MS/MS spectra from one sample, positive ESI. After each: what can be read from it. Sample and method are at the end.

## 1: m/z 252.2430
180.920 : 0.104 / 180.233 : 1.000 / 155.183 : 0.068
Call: Ion formula C15H30N3+; adduct and structure open. A better scan would help confirm this. Some main peaks are unassigned, so the spectrum may be mixed. Elutes at 3750 s.

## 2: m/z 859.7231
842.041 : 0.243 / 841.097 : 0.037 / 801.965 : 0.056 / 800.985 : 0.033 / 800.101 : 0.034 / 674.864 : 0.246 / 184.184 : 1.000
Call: Ion formula probably C49H100N2O7P+. A better scan would help confirm this. Elutes at 3753 s.

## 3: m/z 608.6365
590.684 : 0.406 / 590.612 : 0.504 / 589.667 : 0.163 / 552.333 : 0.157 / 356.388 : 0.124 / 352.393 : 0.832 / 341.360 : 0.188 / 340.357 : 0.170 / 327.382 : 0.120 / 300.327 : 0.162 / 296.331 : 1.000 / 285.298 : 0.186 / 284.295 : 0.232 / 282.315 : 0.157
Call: No confident match or formula. Elutes at 3754 s.

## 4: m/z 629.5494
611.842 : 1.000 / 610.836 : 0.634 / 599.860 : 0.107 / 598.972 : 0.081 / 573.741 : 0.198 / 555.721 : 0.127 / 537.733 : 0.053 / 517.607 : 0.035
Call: Reads as inorganic or metal-containing ion. A better scan would help confirm this. (p = 0.78). Elutes at 3757 s.

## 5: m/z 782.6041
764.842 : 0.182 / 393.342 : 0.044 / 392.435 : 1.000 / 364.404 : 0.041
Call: Likely the lipid PE 40:2 (C45H86NO8P, [M+H-H2O]+). (p = 0.72). Elutes at 3758 s.

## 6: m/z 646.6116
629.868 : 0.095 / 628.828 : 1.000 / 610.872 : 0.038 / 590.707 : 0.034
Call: Ion formula C42H80NO3+; adduct and structure open. A better scan would help confirm this. Some main peaks are unassigned, so the spectrum may be mixed. Elutes at 3762 s.

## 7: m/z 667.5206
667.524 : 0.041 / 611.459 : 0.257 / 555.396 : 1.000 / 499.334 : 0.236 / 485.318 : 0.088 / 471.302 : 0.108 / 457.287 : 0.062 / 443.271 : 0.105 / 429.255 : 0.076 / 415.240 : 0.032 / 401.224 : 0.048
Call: Ion formula probably C43H72O3P+. (p = 0.51). Elutes at 3762 s.
Annotated peaks: 401.224: C24H34O3P+ | 429.255: C26H38O3P+ | 443.271: C27H40O3P+ | 457.287: C28H42O3P+ | 471.302: C29H44O3P+ | 485.318: C30H46O3P+ | 499.334: C31H48O3P+ | 555.396: C35H56O3P+ | 611.459: C39H64O3P+ | 667.524: C43H72O3P+ (precursor)

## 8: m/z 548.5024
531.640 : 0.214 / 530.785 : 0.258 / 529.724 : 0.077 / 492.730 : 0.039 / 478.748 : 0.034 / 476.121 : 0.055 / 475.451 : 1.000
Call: Ion formula probably C35H66NO3+. A better scan would help confirm this. (p = 0.75). Elutes at 3764 s.
Annotated peaks: 475.451: C32H59O2+

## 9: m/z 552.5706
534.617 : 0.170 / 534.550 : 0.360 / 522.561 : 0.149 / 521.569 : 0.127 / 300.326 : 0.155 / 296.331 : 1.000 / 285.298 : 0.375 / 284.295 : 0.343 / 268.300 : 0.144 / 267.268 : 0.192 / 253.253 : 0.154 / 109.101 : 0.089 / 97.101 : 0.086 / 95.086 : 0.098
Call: Likely formula C36H73NO2 ([M+H]+, ion C36H74NO2+). (p = 0.85). Elutes at 3766 s.
Chance of each structure for C36H73NO2 [M+H]+: N-(1-hydroxyoctadecan-2-yl)octadecanamide, CCCCCCCCCCCCCCCCCC(=O)NC(CO)CCCCCCCCCCCCCCCC 8% | CCCCCCCCCCCCCCCCCCNC(CO)C(=O)CCCCCCCCCCCCCCC (in silico) 6% | none of these 86%
Annotated peaks: 95.086: C7H11+ | 97.101: C7H13+ | 109.101: C8H13+ | 253.253: C17H33O+ | 267.268: C18H35O+ | 268.300: C18H38N+ | 284.295: C18H38NO+ | 296.331: C20H42N+ | 300.326: C19H42NO+ | 522.561: C35H72NO+

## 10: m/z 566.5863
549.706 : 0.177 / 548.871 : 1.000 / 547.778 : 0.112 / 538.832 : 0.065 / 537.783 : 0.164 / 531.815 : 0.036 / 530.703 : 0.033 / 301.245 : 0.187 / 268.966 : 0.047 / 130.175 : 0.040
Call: Ion formula probably C37H76NO2+. A better scan would help confirm this. Elutes at 3775 s.

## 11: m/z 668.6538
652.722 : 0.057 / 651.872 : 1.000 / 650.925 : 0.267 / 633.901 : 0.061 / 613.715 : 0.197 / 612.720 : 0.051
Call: Ion formula probably C42H86NO4+. Some main peaks are unassigned, so the spectrum may be mixed. Elutes at 3780 s.

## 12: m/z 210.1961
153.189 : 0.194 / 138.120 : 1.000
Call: Ion formula C12H24N3+; adduct and structure open. A better scan would help confirm this. Some main peaks are unassigned, so the spectrum may be mixed. Elutes at 3782 s.

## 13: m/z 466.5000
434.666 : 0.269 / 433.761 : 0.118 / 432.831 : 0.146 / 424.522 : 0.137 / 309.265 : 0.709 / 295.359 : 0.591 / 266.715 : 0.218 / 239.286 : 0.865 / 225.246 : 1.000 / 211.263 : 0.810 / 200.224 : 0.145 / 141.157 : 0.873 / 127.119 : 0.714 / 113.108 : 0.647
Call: Ion formula probably C31H64NO+. A better scan would help confirm this. Elutes at 3786 s.

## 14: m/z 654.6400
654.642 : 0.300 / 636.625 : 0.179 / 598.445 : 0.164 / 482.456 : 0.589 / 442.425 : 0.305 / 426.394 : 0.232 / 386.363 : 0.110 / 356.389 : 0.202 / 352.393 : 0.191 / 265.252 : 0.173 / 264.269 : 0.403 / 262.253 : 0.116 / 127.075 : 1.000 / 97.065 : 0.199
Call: A weak lead: Cer 41:0;O3, C41H83NO4, [M+H]+. (p = 0.58). Elutes at 3786 s.
Annotated peaks: 97.065: C6H9O+ | 127.075: C7H11O2+ | 262.253: C18H32N+ | 264.269: C18H34N+ | 265.252: C18H33O+ | 352.393: C24H50N+ | 356.389: C23H50NO+ | 386.363: C23H48NO3+ | 426.394: C26H52NO3+ | 442.425: C27H56NO3+ | 482.456: C30H60NO3+ | 636.625: C41H82NO3+ | 654.642: C41H84NO4+ (precursor)

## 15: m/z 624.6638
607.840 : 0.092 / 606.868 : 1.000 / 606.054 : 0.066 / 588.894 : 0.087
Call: Ion formula probably C41H86NO2+. Elutes at 3788 s.

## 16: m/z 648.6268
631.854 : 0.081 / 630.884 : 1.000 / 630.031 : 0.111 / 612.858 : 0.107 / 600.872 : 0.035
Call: Ion formula C42H82NO3+; adduct and structure open. A better scan would help confirm this. Elutes at 3789 s.

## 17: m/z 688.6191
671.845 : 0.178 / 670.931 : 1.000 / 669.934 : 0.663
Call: Ion formula probably C42H83NNaO4+. Another ion of the same compound would help confirm this. Elutes at 3790 s.

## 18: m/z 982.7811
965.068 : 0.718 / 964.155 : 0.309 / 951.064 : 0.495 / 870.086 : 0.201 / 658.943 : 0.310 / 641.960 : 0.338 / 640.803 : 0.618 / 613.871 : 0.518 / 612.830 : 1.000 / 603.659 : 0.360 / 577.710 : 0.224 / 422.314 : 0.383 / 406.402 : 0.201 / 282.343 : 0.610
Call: Ion formula probably C64H104NO6+. A better scan would help confirm this. Some main peaks are unassigned, so the spectrum may be mixed. Elutes at 3793 s.

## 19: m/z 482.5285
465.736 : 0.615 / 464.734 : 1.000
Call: Ion formula C32H68NO+; adduct and structure open. A better scan would help confirm this. Elutes at 3796 s.

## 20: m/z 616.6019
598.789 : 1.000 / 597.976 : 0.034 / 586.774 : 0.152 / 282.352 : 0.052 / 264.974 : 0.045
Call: Ion formula C41H78NO2+; adduct and structure open. A better scan would help confirm this. Some main peaks are unassigned, so the spectrum may be mixed. Elutes at 3797 s.

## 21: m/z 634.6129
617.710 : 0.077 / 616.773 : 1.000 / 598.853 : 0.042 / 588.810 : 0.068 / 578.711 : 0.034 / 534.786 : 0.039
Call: Ion formula C41H80NO3+; adduct and structure open. A better scan would help confirm this. Elutes at 3798 s.

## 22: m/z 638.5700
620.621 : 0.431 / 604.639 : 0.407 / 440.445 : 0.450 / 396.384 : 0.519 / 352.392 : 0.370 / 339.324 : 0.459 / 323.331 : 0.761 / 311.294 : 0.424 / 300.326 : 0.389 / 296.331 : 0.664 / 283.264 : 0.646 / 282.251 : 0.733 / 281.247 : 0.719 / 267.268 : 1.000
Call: Ion formula probably C39H76NO5+. (p = 0.78). Elutes at 3799 s.
Annotated peaks: 267.268: C18H35O+ | 281.247: C18H33O2+ | 283.264: C18H35O2+ | 296.331: C20H42N+ | 300.326: C19H42NO+ | 311.294: C20H39O2+ | 323.331: C22H43O+ | 339.324: C22H43O2+ | 352.392: C24H50N+ | 396.384: C25H50NO2+ | 440.445: C28H58NO2+

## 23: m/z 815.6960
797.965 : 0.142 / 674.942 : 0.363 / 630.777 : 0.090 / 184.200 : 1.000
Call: Ion formula probably C47H96N2O6P+. A better scan would help confirm this. Some main peaks are unassigned, so the spectrum may be mixed. Elutes at 3801 s.

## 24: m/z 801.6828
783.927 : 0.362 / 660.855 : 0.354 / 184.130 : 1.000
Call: Ion formula probably C46H94N2O6P+. Some main peaks are unassigned, so the spectrum may be mixed. Elutes at 3802 s.

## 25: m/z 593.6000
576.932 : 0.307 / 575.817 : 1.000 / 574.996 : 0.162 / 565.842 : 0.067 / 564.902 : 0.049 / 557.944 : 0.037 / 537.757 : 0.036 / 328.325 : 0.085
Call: Ion formula C38H77N2O2+; adduct and structure open. A better scan would help confirm this. Elutes at 3805 s.

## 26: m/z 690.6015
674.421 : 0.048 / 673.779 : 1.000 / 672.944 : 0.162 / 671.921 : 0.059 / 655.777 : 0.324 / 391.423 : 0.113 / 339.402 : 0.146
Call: Ion formula C43H80NO5+; adduct and structure open. A better scan would help confirm this. Some main peaks are unassigned, so the spectrum may be mixed. Elutes at 3808 s.

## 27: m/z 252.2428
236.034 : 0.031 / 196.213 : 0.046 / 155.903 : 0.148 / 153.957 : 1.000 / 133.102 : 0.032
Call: Ion formula C15H30N3+; adduct and structure open. A better scan would help confirm this. Some main peaks are unassigned, so the spectrum may be mixed. Elutes at 3812 s.

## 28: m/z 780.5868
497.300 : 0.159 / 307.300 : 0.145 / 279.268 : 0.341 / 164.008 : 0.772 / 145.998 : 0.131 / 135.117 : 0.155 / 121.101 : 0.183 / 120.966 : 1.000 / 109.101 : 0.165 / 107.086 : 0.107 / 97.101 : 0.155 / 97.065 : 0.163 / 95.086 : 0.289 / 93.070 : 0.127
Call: Low-mass fragments fit 135.117 C10H15+, 121.101 C9H13+, 109.101 C8H13+, 107.086 C8H11+, 97.101 C7H13+, 95.086 C7H11+, 93.070 C7H9+. Elutes at 3812 s.

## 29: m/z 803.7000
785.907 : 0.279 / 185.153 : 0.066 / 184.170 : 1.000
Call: Likely formula C46H95N2O6P ([M+H]+, ion C46H96N2O6P+). A better scan would help confirm this. (p = 0.76). Elutes at 3815 s.
Annotated peaks: 184.170: C11H22NO+ | 185.153: C11H21O2+

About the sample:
Organism or sample type: Homo sapiens
Acquired on: LTQ Orbitrap Velos
This injection: time: 36 h; material: primary human airway epithelial cells; method: lipidomics LC-MS/MS positive mode, HSS T3 column, LTQ Orbitrap Velos; treatment: icMERS-CoV infection
Project: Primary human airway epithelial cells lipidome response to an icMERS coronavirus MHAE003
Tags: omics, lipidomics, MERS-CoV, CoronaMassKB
